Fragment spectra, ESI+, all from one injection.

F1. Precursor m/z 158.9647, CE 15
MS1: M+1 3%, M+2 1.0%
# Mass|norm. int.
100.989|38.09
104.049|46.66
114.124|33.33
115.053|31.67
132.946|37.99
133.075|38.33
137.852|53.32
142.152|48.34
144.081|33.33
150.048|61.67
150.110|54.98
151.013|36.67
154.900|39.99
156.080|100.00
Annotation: No annotation. Observed at 11.5 min.

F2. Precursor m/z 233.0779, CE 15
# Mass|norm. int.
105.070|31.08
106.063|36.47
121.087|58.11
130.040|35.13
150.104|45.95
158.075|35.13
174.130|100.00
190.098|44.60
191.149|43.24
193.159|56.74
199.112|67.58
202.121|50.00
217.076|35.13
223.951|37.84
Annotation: By mass alone: 121.087 C5H13O3+, 105.070 C8H9+. The spectrum may be mixed. Observed at 11.8 min.

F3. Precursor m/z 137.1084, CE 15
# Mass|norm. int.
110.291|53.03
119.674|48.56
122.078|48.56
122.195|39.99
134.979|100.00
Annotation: Composition C8H13N2+; not identified further. This scan alone may not settle the call. Some main peaks are unassigned, so the spectrum may be mixed. The spectrum may be mixed. Observed at 11.7 min.

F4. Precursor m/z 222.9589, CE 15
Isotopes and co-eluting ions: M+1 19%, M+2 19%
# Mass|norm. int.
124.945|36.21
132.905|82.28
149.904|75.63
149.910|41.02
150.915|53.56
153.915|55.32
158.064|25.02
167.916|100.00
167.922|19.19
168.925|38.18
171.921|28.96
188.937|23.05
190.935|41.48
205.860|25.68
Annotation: Reads as inorganic or metal-containing ion. This scan alone may not settle the call. Estimated probability 0.78. Observed at 15.0 min.

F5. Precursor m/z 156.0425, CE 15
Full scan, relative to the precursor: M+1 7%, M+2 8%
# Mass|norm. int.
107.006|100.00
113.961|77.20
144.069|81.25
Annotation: Best ion formula, uncertain: C5H11KNO2+. This ion alone may not settle the call. Some main peaks are unassigned, so the spectrum may be mixed. Observed at 13.4 min.

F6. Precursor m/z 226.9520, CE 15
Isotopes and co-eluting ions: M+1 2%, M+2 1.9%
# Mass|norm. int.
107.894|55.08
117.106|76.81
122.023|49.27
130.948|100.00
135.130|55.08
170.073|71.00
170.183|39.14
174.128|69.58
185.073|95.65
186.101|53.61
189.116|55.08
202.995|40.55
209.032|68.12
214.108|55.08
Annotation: No confident match or formula. Observed at 11.4 min.

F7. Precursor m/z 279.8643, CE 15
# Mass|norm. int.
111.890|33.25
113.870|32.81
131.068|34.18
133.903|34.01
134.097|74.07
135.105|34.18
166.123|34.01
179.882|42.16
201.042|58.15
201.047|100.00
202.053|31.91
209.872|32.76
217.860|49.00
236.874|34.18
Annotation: Unknown. The spectrum may be mixed. Observed at 14.4 min.

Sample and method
Instrument: Waters SYNAPT G2-S
